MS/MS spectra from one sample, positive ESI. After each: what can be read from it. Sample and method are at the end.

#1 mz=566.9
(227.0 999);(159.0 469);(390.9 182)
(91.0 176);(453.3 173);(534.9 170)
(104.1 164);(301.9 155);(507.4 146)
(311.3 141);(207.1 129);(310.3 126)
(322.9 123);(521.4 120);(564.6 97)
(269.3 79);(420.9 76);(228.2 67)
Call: Likely salt cluster ion: C8O8F12Na5+. A better scan would help confirm this. (p = 0.69). Observed at 565 s.

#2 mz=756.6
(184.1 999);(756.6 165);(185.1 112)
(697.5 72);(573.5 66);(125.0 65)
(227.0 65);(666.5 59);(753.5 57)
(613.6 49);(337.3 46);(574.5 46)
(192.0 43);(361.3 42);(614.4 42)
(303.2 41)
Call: A weak lead: PC 34:3, C42H78NO8P, [M+H]+. A better scan would help confirm this. (p = 0.65). Observed at 551 s.

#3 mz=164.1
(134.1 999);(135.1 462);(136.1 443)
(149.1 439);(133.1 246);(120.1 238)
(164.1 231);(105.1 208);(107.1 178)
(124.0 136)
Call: Likely formula C11H17N ([M+H]+, ion C11H18N+). A better scan would help confirm this. (p = 0.84). Observed at 516 s.

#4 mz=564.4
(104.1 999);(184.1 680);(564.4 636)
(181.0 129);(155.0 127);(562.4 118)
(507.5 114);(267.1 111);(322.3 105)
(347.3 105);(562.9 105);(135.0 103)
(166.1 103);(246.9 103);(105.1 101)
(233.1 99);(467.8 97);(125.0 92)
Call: Best ion formula, uncertain: C30H63NO6P+. A better scan would help confirm this. Observed at 479 s.

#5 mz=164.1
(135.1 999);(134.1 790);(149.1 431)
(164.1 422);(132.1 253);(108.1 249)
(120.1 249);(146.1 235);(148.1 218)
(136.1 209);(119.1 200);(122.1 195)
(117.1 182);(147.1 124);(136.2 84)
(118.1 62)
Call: Composition C11H18N+; not identified further. A better scan would help confirm this. Observed at 554 s.

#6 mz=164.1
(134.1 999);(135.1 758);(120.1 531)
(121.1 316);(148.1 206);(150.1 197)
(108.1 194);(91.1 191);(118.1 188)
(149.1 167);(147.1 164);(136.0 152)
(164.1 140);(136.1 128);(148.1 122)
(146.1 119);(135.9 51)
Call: Likely formula C11H17N ([M+H]+, ion C11H18N+). Observed at 558 s.

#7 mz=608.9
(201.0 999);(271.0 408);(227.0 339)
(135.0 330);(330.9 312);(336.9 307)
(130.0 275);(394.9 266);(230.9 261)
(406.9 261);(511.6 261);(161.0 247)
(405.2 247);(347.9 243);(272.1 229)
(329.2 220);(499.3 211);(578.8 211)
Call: Likely inorganic or metal-containing ion. (p = 0.65). Observed at 579 s.

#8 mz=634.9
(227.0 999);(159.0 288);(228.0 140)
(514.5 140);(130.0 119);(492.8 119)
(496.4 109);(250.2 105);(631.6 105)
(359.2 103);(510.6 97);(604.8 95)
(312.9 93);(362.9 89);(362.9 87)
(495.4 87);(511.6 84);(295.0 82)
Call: Likely inorganic or metal-containing ion. A better scan would help confirm this. (p = 0.78). Observed at 568 s.

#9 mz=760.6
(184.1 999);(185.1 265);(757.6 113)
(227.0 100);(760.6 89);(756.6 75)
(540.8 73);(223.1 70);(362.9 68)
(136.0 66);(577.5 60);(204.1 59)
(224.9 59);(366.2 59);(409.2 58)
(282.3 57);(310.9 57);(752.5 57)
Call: Likely the lipid PC 34:1 (C42H82NO8P, [M+H]+). A better scan would help confirm this. (p = 0.88). Observed at 564 s.

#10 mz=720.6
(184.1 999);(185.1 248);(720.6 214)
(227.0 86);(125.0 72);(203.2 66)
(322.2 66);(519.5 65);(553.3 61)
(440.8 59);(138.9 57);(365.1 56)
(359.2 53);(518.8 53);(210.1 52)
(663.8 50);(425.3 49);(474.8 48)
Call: Best ion formula, uncertain: C40H83NO7P+. Observed at 488 s.

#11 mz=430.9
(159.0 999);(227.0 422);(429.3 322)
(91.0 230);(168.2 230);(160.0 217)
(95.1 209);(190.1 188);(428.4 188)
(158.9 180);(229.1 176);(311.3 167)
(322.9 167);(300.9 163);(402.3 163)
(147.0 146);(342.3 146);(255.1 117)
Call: Likely inorganic or metal-containing ion. A better scan would help confirm this. (p = 0.76). Observed at 570 s.

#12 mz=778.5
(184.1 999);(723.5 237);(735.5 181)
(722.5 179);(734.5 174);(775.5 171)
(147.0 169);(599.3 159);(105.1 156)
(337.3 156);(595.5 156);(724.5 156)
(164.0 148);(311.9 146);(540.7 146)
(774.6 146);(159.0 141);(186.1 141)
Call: Best ion formula, uncertain: C44H77NO8P+. A better scan would help confirm this. Observed at 558 s.

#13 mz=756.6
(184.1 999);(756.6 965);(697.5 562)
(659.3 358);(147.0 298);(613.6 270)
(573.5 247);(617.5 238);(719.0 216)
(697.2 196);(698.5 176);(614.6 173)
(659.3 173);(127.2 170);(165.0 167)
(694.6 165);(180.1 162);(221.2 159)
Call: Best ion formula, uncertain: C42H79NO8P+. A better scan would help confirm this. Observed at 480 s.

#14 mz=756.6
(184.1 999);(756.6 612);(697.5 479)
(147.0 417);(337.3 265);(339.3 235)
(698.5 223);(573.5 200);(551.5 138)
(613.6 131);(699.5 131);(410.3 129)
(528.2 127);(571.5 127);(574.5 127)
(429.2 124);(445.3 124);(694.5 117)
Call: Best ion formula, uncertain: C42H79NO8P+. Observed at 478 s.

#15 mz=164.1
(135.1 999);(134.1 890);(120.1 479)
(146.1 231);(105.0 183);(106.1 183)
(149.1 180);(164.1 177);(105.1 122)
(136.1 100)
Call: Composition C11H18N+; not identified further. A better scan would help confirm this. Observed at 553 s.

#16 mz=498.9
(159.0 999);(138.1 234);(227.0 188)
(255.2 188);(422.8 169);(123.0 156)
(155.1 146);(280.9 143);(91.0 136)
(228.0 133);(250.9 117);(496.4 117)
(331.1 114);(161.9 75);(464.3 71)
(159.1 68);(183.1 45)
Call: Likely inorganic or metal-containing ion. (p = 0.65). Observed at 558 s.

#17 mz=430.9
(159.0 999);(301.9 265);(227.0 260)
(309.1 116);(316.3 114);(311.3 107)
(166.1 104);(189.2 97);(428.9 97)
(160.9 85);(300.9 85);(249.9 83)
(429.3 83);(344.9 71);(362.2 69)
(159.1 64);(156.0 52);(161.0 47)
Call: Likely inorganic or metal-containing ion. A better scan would help confirm this. (p = 0.71). Observed at 569 s.

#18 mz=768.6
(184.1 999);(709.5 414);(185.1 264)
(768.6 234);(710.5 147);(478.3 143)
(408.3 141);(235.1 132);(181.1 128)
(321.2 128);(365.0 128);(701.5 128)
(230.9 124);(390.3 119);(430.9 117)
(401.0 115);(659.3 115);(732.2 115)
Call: Best ion formula, uncertain: C44H83NO7P+. A better scan would help confirm this. Observed at 486 s.

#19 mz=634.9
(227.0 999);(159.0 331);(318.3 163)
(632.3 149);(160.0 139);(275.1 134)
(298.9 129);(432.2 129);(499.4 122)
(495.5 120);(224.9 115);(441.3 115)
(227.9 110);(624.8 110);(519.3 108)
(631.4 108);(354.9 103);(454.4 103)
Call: Likely inorganic or metal-containing ion. A better scan would help confirm this. (p = 0.77). Observed at 567 s.

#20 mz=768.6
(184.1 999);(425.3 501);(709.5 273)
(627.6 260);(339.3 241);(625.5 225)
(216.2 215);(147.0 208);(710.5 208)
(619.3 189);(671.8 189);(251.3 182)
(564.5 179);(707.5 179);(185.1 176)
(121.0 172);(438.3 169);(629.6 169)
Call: Best ion formula, uncertain: C44H83NO7P+. A better scan would help confirm this. Observed at 488 s.

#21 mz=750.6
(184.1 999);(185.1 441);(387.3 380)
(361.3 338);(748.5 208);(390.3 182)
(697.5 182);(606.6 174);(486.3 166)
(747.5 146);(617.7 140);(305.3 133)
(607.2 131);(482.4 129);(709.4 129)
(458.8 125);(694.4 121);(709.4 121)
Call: Best ion formula, uncertain: C43H77NO7P+. A better scan would help confirm this. Observed at 570 s.

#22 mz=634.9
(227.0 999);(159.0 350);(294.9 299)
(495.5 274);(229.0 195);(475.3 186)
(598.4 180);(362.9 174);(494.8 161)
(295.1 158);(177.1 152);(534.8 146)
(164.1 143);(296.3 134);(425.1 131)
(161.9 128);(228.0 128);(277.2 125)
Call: Likely inorganic or metal-containing ion. A better scan would help confirm this. (p = 0.78). Observed at 560 s.

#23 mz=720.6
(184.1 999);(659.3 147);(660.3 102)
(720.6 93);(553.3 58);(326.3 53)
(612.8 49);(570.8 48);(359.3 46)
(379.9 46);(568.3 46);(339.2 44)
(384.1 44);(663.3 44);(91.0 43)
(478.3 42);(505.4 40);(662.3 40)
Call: A weak lead: PC O-32:0, C40H82NO7P, [M+H]+. A better scan would help confirm this. (p = 0.68). Observed at 484 s.

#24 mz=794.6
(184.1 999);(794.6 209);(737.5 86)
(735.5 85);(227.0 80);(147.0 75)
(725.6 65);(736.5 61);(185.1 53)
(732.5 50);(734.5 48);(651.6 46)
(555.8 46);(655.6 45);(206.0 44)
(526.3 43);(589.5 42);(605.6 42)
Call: Best ion formula, uncertain: C46H85NO7P+. A better scan would help confirm this. (p = 0.78). Observed at 548 s.

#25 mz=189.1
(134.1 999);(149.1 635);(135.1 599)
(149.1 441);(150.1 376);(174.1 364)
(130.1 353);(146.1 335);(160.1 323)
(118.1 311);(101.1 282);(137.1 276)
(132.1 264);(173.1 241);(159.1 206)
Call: Best ion formula, uncertain: C12H17N2+. A better scan would help confirm this. Observed at 591 s.

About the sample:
Source: Homo sapiens
Instrument: maXis
Method: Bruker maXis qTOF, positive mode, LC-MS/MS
Extract: ethyl acetate then methanol
Clinical group: cystic fibrosis
Material: sputum
Study: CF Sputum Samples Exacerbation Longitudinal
Keywords: cystic fibrosis, sputum
MassIVE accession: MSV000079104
